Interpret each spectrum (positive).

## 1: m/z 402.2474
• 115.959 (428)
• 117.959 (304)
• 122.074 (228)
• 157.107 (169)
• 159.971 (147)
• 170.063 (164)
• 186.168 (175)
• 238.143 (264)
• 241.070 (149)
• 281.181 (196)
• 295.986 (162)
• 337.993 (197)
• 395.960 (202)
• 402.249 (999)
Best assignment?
Ion formula probably C21H32N5O3+. Much of the strong signal is not assigned to this ion. Elutes at 3.1 min.

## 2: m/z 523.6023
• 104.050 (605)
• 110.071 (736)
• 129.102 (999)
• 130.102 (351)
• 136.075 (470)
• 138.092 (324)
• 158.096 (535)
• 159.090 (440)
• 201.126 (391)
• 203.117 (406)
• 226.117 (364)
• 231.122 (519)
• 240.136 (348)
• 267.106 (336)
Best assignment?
Low-mass fragments fit 158.096 C11H12N+, 138.092 C8H12NO+, 104.050 C7H6N+. Elutes at 3.6 min.

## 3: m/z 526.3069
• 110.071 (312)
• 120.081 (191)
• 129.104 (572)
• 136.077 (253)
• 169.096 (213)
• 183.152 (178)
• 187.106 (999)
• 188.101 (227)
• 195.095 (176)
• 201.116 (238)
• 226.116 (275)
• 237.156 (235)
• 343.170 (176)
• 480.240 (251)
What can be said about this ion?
Low-mass fragments fit 120.081 C8H10N+. Elutes at 3.8 min.

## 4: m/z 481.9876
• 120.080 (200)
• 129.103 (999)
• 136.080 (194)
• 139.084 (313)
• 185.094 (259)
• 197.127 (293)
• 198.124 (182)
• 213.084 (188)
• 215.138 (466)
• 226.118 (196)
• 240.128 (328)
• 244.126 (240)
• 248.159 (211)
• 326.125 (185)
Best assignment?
Low-mass fragments fit 129.103 C6H13N2O+, 120.080 C8H10N+. Elutes at 3.8 min.

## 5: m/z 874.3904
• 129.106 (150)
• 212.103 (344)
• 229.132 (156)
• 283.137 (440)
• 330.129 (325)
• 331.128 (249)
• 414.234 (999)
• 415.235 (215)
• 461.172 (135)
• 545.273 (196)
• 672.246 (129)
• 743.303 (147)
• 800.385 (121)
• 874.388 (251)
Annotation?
Ion C36H60N9O14S+, likely [M+H]+ of C36H59N9O14S; structure open. Likely class: Carboxylic acids and derivatives. A better scan would help confirm this. Elutes at 4.0 min.
Annotated peaks: 229.132 C14H17N2O+; 874.388 precursor

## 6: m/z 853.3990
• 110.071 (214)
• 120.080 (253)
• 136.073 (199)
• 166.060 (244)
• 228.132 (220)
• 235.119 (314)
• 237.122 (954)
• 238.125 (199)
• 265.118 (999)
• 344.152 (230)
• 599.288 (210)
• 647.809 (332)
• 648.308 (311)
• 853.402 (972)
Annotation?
Low-mass fragments fit 120.080 C8H10N+. Elutes at 4.5 min.

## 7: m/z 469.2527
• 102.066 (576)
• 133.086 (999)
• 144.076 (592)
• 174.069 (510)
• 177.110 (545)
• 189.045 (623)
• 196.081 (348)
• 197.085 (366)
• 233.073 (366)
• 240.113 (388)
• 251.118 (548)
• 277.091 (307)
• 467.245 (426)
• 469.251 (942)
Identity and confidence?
Low-mass fragments fit 144.076 C5H10N3O2+. Elutes at 5.2 min.

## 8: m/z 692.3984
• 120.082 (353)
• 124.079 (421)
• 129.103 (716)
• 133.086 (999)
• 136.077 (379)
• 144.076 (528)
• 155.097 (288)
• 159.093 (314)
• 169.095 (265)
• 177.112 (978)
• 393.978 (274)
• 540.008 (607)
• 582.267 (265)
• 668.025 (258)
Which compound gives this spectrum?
Low-mass fragments fit 129.103 C6H13N2O+, 120.082 C8H10N+. Elutes at 5.2 min.

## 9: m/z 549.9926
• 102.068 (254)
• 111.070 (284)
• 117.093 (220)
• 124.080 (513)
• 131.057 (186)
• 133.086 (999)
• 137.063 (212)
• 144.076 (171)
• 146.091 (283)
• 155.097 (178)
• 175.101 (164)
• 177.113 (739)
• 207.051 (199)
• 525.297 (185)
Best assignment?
Low-mass fragments fit 146.091 C5H12N3O2+, 144.076 C5H10N3O2+. Elutes at 5.4 min.

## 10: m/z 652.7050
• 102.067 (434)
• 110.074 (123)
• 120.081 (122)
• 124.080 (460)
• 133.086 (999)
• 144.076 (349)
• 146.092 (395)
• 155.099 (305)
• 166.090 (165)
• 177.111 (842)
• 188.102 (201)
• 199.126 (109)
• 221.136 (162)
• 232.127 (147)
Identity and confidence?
Low-mass fragments fit 144.076 C5H10N3O2+, 120.081 C8H10N+. Elutes at 5.6 min.

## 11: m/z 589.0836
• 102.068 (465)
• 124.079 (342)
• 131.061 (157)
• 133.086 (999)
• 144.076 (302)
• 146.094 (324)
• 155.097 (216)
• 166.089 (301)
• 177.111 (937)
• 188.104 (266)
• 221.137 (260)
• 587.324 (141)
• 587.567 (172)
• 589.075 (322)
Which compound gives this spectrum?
Unassigned. Elutes at 5.8 min.

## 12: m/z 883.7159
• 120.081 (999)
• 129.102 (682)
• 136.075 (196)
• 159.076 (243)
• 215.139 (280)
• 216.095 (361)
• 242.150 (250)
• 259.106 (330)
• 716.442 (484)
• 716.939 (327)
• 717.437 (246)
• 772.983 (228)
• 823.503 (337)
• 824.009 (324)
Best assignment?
Low-mass fragments fit 120.081 C8H10N+. Elutes at 6.6 min.

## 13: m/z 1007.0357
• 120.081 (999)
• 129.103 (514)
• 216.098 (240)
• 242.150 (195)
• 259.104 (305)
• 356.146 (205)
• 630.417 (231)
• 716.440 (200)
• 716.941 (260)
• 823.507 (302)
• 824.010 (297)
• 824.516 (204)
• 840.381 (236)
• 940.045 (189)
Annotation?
Low-mass fragments fit 120.081 C8H10N+. Elutes at 6.7 min.

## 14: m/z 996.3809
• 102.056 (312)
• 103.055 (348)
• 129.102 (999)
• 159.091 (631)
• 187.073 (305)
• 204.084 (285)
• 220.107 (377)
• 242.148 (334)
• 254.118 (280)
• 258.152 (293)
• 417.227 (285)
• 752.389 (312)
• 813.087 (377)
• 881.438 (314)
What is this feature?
Low-mass fragments fit 103.055 C8H7+, 102.056 C4H8NO2+. Elutes at 6.8 min.

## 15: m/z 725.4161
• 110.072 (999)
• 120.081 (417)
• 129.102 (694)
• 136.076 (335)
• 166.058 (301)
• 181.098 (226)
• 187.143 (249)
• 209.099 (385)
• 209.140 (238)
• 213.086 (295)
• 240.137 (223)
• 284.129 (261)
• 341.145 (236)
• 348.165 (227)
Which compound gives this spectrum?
Low-mass fragments fit 136.076 C8H10NO+, 120.081 C8H10N+. Elutes at 6.9 min.

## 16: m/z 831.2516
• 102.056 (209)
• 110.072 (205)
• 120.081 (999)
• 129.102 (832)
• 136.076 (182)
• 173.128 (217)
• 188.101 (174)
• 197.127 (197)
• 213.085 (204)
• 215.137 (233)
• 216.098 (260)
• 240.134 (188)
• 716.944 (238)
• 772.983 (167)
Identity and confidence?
Low-mass fragments fit 120.081 C8H10N+, 102.056 C4H8NO2+. Elutes at 6.9 min.

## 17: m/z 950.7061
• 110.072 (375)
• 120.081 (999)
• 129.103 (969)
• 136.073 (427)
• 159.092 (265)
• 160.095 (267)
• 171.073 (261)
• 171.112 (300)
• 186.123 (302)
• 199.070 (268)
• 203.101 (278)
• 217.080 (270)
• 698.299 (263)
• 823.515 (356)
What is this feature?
Low-mass fragments fit 120.081 C8H10N+. Elutes at 6.9 min.

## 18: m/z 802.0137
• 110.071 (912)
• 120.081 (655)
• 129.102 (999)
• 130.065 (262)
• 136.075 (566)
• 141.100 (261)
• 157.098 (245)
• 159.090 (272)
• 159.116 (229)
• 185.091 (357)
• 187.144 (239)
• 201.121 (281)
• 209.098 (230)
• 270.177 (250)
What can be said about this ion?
Low-mass fragments fit 130.065 C9H8N+, 120.081 C8H10N+. Elutes at 6.9 min.

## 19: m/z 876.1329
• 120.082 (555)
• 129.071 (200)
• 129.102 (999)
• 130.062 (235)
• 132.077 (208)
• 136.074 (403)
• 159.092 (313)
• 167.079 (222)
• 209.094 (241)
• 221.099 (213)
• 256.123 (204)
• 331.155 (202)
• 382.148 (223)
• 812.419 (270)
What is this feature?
Low-mass fragments fit 129.071 C10H9+. Elutes at 6.9 min.

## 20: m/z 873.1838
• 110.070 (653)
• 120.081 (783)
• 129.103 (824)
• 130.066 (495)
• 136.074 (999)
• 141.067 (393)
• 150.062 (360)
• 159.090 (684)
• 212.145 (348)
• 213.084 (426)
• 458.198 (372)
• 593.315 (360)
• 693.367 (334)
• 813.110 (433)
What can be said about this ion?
Low-mass fragments fit 130.066 C9H8N+, 120.081 C8H10N+. Elutes at 6.9 min.

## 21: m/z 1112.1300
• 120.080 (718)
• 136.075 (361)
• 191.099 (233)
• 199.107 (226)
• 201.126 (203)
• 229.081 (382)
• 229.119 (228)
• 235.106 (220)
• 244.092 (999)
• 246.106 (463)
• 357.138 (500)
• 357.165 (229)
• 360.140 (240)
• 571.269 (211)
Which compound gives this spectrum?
No confident match or formula. Elutes at 7.0 min.

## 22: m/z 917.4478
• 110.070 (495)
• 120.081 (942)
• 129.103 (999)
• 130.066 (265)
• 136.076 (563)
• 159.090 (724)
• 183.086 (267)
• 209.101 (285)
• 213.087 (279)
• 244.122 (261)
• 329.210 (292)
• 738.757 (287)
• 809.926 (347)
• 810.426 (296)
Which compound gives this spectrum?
Low-mass fragments fit 129.103 C6H13N2O+, 120.081 C8H10N+. Elutes at 7.1 min.

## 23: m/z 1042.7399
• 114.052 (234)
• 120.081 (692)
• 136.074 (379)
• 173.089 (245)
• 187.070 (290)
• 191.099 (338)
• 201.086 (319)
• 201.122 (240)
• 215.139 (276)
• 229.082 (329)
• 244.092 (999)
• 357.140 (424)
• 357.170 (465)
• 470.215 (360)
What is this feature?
Low-mass fragments fit 120.081 C8H10N+. Elutes at 7.1 min.

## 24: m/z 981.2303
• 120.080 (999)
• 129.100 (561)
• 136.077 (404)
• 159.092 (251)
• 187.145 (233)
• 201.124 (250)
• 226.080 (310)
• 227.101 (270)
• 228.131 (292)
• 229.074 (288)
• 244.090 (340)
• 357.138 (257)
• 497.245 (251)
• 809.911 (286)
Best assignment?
Low-mass fragments fit 136.077 C8H10NO+. Elutes at 7.1 min.

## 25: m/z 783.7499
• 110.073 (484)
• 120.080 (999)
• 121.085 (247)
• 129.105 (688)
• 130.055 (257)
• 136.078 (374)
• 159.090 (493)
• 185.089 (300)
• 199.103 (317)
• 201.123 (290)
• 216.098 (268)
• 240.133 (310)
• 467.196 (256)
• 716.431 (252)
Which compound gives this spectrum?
Low-mass fragments fit 120.080 C8H10N+. Elutes at 7.5 min.

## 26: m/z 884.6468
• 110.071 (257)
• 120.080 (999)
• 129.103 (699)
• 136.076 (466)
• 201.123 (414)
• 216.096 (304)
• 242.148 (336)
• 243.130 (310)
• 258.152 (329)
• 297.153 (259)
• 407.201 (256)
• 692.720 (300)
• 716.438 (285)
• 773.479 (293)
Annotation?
Low-mass fragments fit 129.103 C6H13N2O+, 120.080 C8H10N+. Elutes at 7.5 min.

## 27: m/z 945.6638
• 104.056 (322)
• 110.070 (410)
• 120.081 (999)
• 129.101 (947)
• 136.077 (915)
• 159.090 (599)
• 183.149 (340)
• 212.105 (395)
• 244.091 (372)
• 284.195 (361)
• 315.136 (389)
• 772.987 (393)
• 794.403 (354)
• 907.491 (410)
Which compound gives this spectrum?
Low-mass fragments fit 120.081 C8H10N+. Elutes at 7.6 min.

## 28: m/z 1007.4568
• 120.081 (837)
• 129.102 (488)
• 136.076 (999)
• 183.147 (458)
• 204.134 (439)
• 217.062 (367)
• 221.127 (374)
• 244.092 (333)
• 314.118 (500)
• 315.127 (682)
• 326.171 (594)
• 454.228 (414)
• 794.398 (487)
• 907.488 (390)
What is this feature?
Low-mass fragments fit 136.076 C8H10NO+, 120.081 C8H10N+. Elutes at 7.7 min.

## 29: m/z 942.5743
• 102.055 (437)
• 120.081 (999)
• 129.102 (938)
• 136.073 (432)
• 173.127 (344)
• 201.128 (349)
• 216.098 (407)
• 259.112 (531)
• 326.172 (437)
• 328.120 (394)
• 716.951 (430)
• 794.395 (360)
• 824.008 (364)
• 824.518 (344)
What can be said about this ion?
Low-mass fragments fit 120.081 C8H10N+, 102.055 C4H8NO2+. Elutes at 7.9 min.

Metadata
Source: Homo sapiens
Acquired on: maXis
Study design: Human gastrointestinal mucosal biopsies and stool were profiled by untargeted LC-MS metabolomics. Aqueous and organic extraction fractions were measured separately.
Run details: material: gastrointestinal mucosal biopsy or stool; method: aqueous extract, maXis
Title: Human dataset
